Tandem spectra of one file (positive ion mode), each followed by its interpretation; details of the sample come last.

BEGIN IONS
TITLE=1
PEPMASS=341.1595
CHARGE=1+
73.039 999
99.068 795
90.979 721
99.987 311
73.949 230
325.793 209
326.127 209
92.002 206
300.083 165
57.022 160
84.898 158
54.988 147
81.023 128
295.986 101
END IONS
Unknown. RT 4.9 min.

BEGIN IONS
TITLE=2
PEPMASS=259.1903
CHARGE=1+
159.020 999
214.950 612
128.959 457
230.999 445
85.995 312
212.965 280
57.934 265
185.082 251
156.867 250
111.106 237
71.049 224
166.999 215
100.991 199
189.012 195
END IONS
Not annotated. RT 4.9 min.

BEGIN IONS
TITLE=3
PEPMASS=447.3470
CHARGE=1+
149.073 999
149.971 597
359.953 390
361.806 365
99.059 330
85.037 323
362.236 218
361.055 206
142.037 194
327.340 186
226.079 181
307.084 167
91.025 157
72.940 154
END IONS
Best ion formula, uncertain: C28H47O4+. This scan alone may not settle the call. Much of the strong signal is not assigned to this ion. RT 4.9 min.

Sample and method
Organism: Homo sapiens
MS platform: Orbitrap Eclipse
Preparation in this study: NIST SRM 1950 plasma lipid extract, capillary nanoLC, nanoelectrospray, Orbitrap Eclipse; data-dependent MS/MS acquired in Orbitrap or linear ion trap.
Method: MS/MS in quadrupole linear ion trap
Material: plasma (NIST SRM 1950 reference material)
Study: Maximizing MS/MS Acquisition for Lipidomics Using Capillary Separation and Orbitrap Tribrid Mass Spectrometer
Tags: lipidomics, nanoLC, tribrid instrument
Repository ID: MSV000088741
